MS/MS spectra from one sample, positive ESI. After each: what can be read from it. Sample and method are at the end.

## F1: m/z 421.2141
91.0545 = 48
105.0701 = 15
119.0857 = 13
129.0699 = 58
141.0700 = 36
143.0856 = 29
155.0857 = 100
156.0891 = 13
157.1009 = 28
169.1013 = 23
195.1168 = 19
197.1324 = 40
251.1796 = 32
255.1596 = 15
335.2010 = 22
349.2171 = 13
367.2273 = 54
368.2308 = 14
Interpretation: Formula candidates: C24H34ClO4+ 0.17. By mass alone: 169.1013 C13H13+, 157.1009 C12H13+, 155.0857 C12H11+, 143.0856 C11H11+, 141.0700 C11H9+, 129.0699 C10H9+, 119.0857 C9H11+, 105.0701 C8H9+, 91.0545 C7H7+. RT = 11.1 min

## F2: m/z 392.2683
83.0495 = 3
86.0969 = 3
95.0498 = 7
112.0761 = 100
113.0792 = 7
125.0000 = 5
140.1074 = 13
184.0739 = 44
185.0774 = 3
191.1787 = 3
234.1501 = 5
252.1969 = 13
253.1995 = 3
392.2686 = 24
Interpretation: By mass alone: 140.1074 C8H14NO+, 95.0498 C6H7O+. RT = 11.1 min

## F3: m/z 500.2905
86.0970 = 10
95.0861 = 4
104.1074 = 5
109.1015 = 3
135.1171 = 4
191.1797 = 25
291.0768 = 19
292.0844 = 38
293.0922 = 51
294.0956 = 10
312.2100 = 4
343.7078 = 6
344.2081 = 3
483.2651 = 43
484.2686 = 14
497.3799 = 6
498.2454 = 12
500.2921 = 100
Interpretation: Formula candidates: C31H38N3O3+ 0.74. Under C31H38N3O3+: fragments: 483.2651 C31H35N2O3+, 293.0922 C17H13N2O3+, 291.0768 C17H11N2O3+, 135.1171 C10H15+, 109.1015 C8H13+, 104.1074 C5H14NO+, 95.0861 C7H11+, 86.0970 C5H12N+. Precursor loses NH3 to 483.2651. RT = 11.1 min

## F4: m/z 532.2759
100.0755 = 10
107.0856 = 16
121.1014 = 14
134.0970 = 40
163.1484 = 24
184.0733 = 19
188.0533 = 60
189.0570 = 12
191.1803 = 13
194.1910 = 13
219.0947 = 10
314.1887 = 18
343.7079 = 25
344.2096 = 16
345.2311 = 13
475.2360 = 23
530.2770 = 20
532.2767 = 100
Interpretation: By mass alone: 163.1484 C12H19+, 134.0970 C9H12N+, 121.1014 C9H13+, 107.0856 C8H11+. RT = 11.1 min

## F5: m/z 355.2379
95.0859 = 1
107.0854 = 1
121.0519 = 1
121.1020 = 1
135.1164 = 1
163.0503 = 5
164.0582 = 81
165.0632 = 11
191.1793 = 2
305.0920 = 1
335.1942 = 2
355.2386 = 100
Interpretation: Formula candidates: C22H31N2O2+ 0.53. Top candidate: [M+H]+ of C22H30N2O2. RT = 11.2 min

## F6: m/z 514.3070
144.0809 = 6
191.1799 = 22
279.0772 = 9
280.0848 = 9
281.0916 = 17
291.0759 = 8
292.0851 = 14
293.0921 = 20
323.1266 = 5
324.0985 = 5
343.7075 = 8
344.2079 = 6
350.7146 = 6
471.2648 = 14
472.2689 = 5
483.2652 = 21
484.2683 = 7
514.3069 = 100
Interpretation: Precursor loses CH5N to 483.2652. By mass alone: 144.0809 C10H10N+. RT = 11.2 min

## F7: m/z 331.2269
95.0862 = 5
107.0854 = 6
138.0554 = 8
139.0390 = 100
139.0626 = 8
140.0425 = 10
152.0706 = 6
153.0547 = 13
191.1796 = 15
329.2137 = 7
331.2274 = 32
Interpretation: C21H31O3+; most likely C21H30O3 as [M+H]+. No structure assigned. (p = 0.89). RT = 11.3 min.
Peaks:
- 331.2274 C21H31O3+ (precursor)
- 153.0547 C8H9O3+ (C13H22 lost)
- 139.0390 C7H7O3+ (C14H24 lost)
- 107.0854 C8H11+
- 95.0862 C7H11+

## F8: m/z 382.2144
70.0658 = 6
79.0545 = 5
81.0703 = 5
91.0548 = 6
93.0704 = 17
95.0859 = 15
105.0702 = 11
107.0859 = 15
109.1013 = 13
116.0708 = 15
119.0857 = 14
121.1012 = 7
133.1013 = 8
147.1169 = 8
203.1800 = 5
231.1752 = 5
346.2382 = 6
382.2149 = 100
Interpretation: Formula candidates: C20H33NO4P+ 0.50. Under C20H33NO4P+: fragments: 231.1752 C16H23O+, 203.1800 C15H23+, 147.1169 C11H15+, 133.1013 C10H13+, 121.1012 C9H13+, 119.0857 C9H11+, 109.1013 C8H13+, 107.0859 C8H11+, 105.0702 C8H9+, 95.0859 C7H11+, 93.0704 C7H9+, 91.0548 C7H7+, 81.0703 C6H9+, 79.0545 C6H7+, 70.0658 C4H8N+. RT = 11.3 min

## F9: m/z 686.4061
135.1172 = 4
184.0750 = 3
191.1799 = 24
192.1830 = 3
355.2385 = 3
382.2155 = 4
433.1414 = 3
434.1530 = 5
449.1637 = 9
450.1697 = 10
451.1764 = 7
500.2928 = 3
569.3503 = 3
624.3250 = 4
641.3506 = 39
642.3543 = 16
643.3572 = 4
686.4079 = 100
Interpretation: Precursor loses C2H7N to 641.3506. By mass alone: 135.1172 C10H15+. RT = 11.3 min

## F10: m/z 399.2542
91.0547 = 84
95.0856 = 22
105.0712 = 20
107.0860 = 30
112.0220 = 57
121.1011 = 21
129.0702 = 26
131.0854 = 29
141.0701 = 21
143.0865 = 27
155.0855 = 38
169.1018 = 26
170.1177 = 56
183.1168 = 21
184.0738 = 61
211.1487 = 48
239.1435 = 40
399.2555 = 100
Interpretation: By mass alone: 169.1018 C13H13+, 155.0855 C12H11+, 143.0865 C11H11+, 141.0701 C11H9+, 131.0854 C10H11+, 129.0702 C10H9+, 121.1011 C9H13+, 107.0860 C8H11+, 95.0856 C7H11+, 91.0547 C7H7+. RT = 11.3 min

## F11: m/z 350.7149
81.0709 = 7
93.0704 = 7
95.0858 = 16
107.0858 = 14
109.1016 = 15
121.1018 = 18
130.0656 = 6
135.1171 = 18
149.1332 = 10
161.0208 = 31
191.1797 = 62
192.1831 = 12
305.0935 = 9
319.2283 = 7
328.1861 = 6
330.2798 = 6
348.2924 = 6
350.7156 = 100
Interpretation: By mass alone: 149.1332 C11H17+, 135.1171 C10H15+, 130.0656 C9H8N+, 121.1018 C9H13+, 109.1016 C8H13+, 107.0858 C8H11+, 95.0858 C7H11+, 93.0704 C7H9+, 81.0709 C6H9+. RT = 11.4 min

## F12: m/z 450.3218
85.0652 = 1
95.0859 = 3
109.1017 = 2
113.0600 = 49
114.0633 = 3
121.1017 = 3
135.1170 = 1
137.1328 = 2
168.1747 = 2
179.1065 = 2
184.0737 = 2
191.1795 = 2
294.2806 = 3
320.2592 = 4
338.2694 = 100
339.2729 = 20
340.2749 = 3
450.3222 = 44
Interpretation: Ion formula probably C26H44NO5+. (p = 0.65). RT = 11.4 min.
Peaks:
- 450.3222 C26H44NO5+ (precursor)
- 338.2694 C20H36NO3+ (C6H8O2 lost)
- 113.0600 C6H9O2+

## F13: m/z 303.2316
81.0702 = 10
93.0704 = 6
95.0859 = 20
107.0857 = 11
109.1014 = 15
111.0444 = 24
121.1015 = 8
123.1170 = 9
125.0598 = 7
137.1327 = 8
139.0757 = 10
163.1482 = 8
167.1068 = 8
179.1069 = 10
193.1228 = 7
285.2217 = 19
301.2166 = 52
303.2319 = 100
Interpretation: Composition C20H31O2+; not identified further. (p = 1.00). RT = 11.4 min.
Peaks:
- 303.2319 C20H31O2+ (precursor)
- 285.2217 C20H29O+ (H2O lost)
- 193.1228 C12H17O2+ (C8H14 lost)
- 179.1069 C11H15O2+ (C9H16 lost)
- 167.1068 C10H15O2+ (C10H16 lost)
- 163.1482 C12H19+ (C8H12O2 lost)
- 139.0757 C8H11O2+ (C12H20 lost)
- 137.1327 C10H17+ (C10H14O2 lost)
- 125.0598 C7H9O2+ (C13H22 lost)
- 123.1170 C9H15+ (C11H16O2 lost)
- 121.1015 C9H13+ (C11H18O2 lost)
- 111.0444 C6H7O2+ (C14H24 lost)
- 109.1014 C8H13+ (C12H18O2 lost)
- 107.0857 C8H11+ (C12H20O2 lost)
- 95.0859 C7H11+
- 93.0704 C7H9+
- 81.0702 C6H9+

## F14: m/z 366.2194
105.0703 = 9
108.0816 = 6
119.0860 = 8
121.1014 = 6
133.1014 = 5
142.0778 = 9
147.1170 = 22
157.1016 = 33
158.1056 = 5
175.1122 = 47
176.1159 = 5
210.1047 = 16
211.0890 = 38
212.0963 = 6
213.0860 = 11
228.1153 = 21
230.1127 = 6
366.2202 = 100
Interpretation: By mass alone: 157.1016 C12H13+, 147.1170 C11H15+, 133.1014 C10H13+, 121.1014 C9H13+, 119.0860 C9H11+, 108.0816 C7H10N+, 105.0703 C8H9+. RT = 11.4 min

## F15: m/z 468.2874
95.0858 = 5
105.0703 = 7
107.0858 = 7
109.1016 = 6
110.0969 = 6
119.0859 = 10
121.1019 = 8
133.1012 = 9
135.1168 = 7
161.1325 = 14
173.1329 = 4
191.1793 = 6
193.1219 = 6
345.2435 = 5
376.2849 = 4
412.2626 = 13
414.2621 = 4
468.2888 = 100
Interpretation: Ion formula probably C30H39NNaO2+. This ion alone may not settle the call. (p = 0.70). RT = 11.5 min.
Peaks:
- 468.2888 C30H39NNaO2+ (precursor)
- 193.1219 C12H17O2+
- 173.1329 C13H17+
- 161.1325 C12H17+
- 135.1168 C10H15+
- 133.1012 C10H13+
- 121.1019 C9H13+
- 119.0859 C9H11+
- 110.0969 C7H12N+
- 109.1016 C8H13+
- 107.0858 C8H11+
- 105.0703 C8H9+
- 95.0858 C7H11+

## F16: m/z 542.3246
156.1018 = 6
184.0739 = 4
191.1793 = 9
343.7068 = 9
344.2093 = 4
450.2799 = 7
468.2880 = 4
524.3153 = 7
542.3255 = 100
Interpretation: Composition C28H49NO7P+; not identified further. Class: Glycerophospholipids. This scan alone may not settle the call. (p = 0.95). RT = 11.5 min.
Peaks:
- 542.3255 C28H49NO7P+ (precursor)
- 524.3153 C28H47NO6P+ (H2O lost)
- 468.2880 C25H43NO5P+ (C3H6O2 lost)
- 450.2799 C25H41NO4P+ (C3H8O3 lost)
- 184.0739 C5H15NO4P+
- 156.1018 C8H14NO2+

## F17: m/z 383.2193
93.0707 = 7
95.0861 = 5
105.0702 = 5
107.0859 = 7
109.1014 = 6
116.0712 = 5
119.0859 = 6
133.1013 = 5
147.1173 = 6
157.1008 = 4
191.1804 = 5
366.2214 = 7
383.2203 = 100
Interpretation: Ion formula probably C22H32NaO4+. This scan alone may not settle the call. (p = 0.88). RT = 11.5 min.
Peaks:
- 383.2203 C22H32NaO4+ (precursor)
- 157.1008 C12H13+
- 147.1173 C11H15+
- 133.1013 C10H13+
- 119.0859 C9H11+
- 109.1014 C8H13+
- 107.0859 C8H11+
- 105.0702 C8H9+
- 95.0861 C7H11+
- 93.0707 C7H9+

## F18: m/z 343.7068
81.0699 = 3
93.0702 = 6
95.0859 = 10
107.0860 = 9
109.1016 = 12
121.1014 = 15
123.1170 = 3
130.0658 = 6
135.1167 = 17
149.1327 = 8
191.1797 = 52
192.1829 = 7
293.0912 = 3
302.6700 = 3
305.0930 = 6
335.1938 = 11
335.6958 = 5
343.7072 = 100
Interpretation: By mass alone: 135.1167 C10H15+, 130.0658 C9H8N+, 123.1170 C9H15+, 121.1014 C9H13+, 109.1016 C8H13+, 107.0860 C8H11+, 95.0859 C7H11+, 93.0702 C7H9+, 81.0699 C6H9+. RT = 11.6 min

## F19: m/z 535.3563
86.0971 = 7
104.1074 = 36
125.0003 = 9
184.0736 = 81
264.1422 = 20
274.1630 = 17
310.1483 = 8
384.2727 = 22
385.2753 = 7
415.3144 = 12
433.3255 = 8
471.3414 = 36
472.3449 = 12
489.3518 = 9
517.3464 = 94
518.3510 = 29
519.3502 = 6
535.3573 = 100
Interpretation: Formula candidates: C30H51N2O4S+ 0.71. Top candidate: [M+H]+ of C30H50N2O4S. Under C30H51N2O4S+: main product ions: 517.3464 C30H49N2O3S+, 489.3518 C29H49N2O2S+, 471.3414 C29H47N2OS+, 433.3255 C26H45N2OS+, 415.3144 C26H43N2S+, 384.2727 C25H38NS+, 310.1483 C16H24NO3S+, 274.1630 C17H24NS+, 264.1422 C15H22NOS+, 104.1074 C5H14NO+, 86.0971 C5H12N+. Precursor loses H2O to 517.3464, CH2O2 + H2O to 471.3414. RT = 11.6 min

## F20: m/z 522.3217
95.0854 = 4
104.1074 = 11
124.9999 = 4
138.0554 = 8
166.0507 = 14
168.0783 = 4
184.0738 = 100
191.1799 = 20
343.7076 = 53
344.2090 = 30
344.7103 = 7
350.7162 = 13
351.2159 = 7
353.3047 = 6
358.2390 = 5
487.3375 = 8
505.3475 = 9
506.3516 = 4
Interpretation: By mass alone: 138.0554 C7H8NO2+, 104.1074 C5H14NO+. RT = 11.6 min

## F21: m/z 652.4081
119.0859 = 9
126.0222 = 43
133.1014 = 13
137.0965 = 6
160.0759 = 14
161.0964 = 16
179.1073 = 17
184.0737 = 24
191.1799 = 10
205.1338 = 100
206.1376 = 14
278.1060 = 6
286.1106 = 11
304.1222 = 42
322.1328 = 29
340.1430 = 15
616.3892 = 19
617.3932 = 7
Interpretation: Precursor loses 2 H2O to 616.3892. By mass alone: 133.1014 C10H13+, 119.0859 C9H11+. RT = 11.6 min

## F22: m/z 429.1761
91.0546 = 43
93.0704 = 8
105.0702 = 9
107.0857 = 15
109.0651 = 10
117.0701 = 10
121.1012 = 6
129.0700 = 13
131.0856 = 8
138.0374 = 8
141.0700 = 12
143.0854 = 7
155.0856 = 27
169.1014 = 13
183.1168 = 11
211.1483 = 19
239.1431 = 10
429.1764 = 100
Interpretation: Formula candidates: C20H29O10+ 0.47; C21H25N4O6+ 0.16. Precursor loses C12H20O10 to 105.0702. By mass alone: 169.1014 C13H13+, 155.0856 C12H11+, 143.0854 C11H11+, 141.0700 C11H9+, 131.0856 C10H11+, 129.0700 C10H9+, 121.1012 C9H13+, 117.0701 C9H9+, 107.0857 C8H11+, 105.0702 C8H9+, 93.0704 C7H9+, 91.0546 C7H7+. RT = 11.7 min

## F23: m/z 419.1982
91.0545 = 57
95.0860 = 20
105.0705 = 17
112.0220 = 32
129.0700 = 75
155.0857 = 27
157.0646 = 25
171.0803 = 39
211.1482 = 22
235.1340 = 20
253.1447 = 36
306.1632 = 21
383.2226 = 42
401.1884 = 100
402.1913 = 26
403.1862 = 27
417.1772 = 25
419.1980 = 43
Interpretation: Formula candidates: C23H29F2N2OS+ 0.67; C25H27N2O4+ 0.17; C22H31N2O4S+ 0.14. Top candidate: [M+H]+ of C23H28F2N2OS. Under C23H29F2N2OS+: peaks explained: 401.1884 C23H27F2N2S+, 306.1632 C21H21FN+, 253.1447 C12H23F2OS+, 235.1340 C12H21F2S+, 171.0803 C12H11O+, 157.0646 C11H9O+, 95.0860 C7H11+. Precursor loses H2O to 401.1884. RT = 11.8 min

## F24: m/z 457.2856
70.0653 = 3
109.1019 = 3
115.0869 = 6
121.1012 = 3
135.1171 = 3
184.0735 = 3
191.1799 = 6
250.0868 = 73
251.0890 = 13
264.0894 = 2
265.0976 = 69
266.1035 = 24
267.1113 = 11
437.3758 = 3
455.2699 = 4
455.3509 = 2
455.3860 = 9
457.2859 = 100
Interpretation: Ion formula probably C30H37N2O2+. (p = 0.68). RT = 11.8 min.
Candidates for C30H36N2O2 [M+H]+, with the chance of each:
- 0.16 CCN(CC)Cc1cc2ccccc2c(-c2c(O)c(CN(CC)CC)cc3ccccc23)c1O
- 0.04 CC(C)N(Cc1cc2ccccc2c(-c2c(O)c(CN(C)C)cc3ccccc23)c1O)C(C)C
- 0.80 none of these
Peaks:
- 457.2859 C30H37N2O2+ (precursor)
- 267.1113 C16H15N2O2+ (C14H22 lost)
- 265.0976 C16H13N2O2+ (C14H24 lost)
- 250.0868 C16H12NO2+
- 115.0869 C5H11N2O+
- 109.1019 C8H13+

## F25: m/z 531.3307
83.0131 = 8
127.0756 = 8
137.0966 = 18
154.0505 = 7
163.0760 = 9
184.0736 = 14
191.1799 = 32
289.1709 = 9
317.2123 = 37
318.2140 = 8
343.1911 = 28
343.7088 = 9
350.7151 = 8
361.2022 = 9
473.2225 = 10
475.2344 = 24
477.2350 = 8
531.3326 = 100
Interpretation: By mass alone: 154.0505 C7H8NO3+, 137.0966 C9H13O+, 83.0131 C4H3O2+. RT = 11.8 min

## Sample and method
Source: Smenospongia (sponge)
Material: frozen sponge tissue
Extract: dichloromethane-methanol (1:1)
Method: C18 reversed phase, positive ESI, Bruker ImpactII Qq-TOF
Setting: Florida Keys
Data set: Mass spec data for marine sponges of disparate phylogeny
Tags: Marine sponge, Natural products
